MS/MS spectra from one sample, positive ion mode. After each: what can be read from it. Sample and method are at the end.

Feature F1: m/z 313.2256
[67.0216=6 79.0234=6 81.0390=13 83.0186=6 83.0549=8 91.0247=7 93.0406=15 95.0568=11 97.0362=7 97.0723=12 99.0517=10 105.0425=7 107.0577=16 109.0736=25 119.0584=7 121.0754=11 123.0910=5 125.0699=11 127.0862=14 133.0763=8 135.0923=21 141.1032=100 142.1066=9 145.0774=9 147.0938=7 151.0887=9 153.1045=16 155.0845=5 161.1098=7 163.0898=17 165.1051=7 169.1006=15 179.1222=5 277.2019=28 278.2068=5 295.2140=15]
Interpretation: Neutral losses: H2O to 295.2140. Fragments with one fitting formula: 169.1006 C13H13+, 133.0763 C8H9N2+, 121.0754 C7H9N2+. Elutes at 244 s.

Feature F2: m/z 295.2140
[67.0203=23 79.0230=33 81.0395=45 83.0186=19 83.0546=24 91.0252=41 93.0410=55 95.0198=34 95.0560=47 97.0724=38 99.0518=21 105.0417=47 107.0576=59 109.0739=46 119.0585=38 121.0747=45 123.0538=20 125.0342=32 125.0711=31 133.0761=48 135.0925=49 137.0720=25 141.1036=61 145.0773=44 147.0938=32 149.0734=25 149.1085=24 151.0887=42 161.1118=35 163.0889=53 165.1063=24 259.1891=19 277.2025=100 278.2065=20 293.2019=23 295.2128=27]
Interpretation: Neutral losses: H2O to 277.2025. Fragments with one fitting formula: 133.0761 C8H9N2+, 125.0711 C6H9N2O+, 125.0342 C5H5N2O2+. Elutes at 246 s.

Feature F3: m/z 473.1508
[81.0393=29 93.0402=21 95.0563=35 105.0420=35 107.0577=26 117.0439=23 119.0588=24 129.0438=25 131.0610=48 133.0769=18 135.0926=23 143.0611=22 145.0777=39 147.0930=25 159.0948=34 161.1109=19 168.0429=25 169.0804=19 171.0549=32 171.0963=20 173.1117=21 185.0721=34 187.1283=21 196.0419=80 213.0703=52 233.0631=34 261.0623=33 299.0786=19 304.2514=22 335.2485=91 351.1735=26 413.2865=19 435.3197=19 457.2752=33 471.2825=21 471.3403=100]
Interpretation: Fragments with one fitting formula: 129.0438 C8H5N2+, 117.0439 C7H5N2+. Elutes at 248 s.

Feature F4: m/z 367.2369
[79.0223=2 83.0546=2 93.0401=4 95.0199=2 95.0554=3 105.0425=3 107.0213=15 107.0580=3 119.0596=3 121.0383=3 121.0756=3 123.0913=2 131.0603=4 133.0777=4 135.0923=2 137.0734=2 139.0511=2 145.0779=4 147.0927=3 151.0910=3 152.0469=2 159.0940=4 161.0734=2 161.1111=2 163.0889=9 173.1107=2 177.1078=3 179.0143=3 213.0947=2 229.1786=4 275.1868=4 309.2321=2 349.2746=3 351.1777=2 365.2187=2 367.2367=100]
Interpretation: Fragments with one fitting formula: 131.0603 C8H7N2+, 123.0913 C7H11N2+, 121.0756 C7H9N2+, 119.0596 C7H7N2+. Elutes at 252 s.

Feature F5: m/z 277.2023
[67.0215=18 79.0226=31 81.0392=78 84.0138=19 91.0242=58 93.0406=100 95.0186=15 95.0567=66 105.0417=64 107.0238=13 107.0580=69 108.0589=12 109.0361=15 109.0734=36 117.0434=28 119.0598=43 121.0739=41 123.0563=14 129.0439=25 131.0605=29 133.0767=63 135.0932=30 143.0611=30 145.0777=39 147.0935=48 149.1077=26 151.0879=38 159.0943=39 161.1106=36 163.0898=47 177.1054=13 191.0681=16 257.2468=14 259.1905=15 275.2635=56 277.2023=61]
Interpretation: Neutral losses: H2O to 259.1905. Fragments with one fitting formula: 149.1077 C9H13N2+, 131.0605 C8H7N2+, 119.0598 C7H7N2+. Elutes at 254 s.

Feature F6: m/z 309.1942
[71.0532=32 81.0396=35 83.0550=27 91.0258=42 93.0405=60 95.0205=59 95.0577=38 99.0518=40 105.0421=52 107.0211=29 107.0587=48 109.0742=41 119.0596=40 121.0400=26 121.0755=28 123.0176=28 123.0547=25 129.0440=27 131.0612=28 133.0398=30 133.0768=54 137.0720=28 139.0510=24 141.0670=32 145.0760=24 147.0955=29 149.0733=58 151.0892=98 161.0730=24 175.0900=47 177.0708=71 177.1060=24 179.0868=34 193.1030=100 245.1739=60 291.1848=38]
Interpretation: Fragments with one fitting formula: 145.0760 C9H9N2+, 129.0440 C8H5N2+, 121.0755 C7H9N2+, 119.0596 C7H7N2+. Elutes at 255 s.

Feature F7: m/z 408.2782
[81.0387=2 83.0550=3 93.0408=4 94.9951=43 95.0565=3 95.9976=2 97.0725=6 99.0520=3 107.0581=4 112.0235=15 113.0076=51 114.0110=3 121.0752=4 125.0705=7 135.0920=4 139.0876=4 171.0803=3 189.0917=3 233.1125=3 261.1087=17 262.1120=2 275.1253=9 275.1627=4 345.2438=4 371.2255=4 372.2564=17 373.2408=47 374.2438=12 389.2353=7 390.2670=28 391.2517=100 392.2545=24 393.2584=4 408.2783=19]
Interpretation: Neutral losses: NH3 to 391.2517, H2O to 390.2670, H2O + NH3 to 373.2408, 2 H2O to 372.2564. Elutes at 256 s.

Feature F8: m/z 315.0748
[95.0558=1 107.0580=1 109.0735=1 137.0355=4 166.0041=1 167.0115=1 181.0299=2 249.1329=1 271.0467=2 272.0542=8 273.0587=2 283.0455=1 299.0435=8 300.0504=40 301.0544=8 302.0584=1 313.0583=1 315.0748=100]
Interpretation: Ranked ion formulas (unconfirmed): C12H16N2O6P+, score 0.29. Elutes at 258 s.

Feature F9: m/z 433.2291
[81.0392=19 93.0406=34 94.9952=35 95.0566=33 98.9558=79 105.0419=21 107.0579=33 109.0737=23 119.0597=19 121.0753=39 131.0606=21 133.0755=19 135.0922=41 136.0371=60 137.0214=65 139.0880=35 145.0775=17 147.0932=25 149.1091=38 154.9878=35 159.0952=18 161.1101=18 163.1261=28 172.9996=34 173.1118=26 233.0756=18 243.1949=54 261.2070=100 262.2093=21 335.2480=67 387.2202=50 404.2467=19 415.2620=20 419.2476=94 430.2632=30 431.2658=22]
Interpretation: Fragments with one fitting formula: 133.0755 C8H9N2+, 131.0606 C8H7N2+, 121.0753 C7H9N2+, 119.0597 C7H7N2+. Elutes at 260 s.

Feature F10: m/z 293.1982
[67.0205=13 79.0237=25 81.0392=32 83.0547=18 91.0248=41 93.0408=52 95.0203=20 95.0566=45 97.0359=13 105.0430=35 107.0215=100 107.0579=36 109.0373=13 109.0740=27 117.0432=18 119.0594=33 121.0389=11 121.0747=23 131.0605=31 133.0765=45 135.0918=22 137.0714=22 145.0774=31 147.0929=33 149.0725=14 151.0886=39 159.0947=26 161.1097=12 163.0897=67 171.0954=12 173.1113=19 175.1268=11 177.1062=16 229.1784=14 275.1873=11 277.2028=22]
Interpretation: Neutral losses: H2O to 275.1873. Fragments with one fitting formula: 137.0714 C7H9N2O+, 135.0918 C8H11N2+, 133.0765 C8H9N2+, 131.0605 C8H7N2+. Elutes at 262 s.

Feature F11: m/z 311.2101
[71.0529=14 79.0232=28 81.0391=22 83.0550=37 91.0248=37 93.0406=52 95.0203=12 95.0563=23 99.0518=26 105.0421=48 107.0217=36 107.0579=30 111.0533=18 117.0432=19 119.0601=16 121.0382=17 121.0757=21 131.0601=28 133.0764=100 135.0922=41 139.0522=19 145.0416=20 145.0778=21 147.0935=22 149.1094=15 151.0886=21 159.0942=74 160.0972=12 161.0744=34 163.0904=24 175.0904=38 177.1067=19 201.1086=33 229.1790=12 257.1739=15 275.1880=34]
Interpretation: Neutral losses: 2 H2O to 275.1880. Fragments with one fitting formula: 133.0764 C8H9N2+, 131.0601 C8H7N2+, 121.0757 C7H9N2+, 119.0601 C7H7N2+. Elutes at 263 s.

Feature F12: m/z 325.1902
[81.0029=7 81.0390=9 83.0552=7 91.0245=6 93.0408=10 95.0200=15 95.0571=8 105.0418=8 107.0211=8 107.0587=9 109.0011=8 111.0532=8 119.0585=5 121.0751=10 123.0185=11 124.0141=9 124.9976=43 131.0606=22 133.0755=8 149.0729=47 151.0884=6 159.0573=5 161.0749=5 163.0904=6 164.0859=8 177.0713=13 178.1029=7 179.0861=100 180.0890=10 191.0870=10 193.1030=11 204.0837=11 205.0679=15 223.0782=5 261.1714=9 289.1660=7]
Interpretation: Fragments with one fitting formula: 133.0755 C8H9N2+, 131.0606 C8H7N2+, 123.0185 C5H3N2O2+. Elutes at 266 s.

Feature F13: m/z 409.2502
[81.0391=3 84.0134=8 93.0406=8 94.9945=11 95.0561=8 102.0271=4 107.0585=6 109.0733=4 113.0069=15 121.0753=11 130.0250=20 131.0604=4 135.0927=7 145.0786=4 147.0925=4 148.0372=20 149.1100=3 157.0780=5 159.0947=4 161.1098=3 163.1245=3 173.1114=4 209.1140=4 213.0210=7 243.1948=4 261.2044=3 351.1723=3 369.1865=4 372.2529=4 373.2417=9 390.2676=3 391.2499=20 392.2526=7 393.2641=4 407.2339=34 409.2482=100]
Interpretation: Ion formula probably C25H33N2O3+. This scan alone may not settle the call. Elutes at 270 s.

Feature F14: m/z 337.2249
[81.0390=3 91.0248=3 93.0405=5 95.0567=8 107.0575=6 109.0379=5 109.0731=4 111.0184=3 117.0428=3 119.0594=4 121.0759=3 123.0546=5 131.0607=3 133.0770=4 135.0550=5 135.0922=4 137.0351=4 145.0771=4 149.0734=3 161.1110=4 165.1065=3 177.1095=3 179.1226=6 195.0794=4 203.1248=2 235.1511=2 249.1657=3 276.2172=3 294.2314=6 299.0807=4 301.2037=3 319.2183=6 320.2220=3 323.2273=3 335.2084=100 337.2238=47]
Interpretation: Ranked ion formulas (unconfirmed): C17H29N4O3+, score 0.11. Elutes at 275 s.

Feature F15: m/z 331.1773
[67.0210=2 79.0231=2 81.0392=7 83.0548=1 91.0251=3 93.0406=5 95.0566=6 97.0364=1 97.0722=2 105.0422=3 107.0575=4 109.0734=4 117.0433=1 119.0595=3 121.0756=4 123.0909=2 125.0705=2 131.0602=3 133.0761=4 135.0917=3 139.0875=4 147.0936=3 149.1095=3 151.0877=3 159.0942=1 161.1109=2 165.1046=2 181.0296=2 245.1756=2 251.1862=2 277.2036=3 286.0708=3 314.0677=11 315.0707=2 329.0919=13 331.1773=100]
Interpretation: Neutral losses: C3H2O3 to 245.1756. Fragments with one fitting formula: 135.0917 C8H11N2+, 133.0761 C8H9N2+, 131.0602 C8H7N2+, 123.0909 C7H11N2+, 121.0756 C7H9N2+. Elutes at 277 s.

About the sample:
Sample origin: Clitocybe fragrans
Mass spectrometer: impact HD
Study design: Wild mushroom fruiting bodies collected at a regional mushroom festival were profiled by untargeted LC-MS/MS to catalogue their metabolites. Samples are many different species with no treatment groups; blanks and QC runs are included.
Run details: setting: wild collected, mushroom festival, rural; material: mushroom fruiting body tissue; extract: methanol
Study: Mount Pisgah Mushrooms 2019 Samples
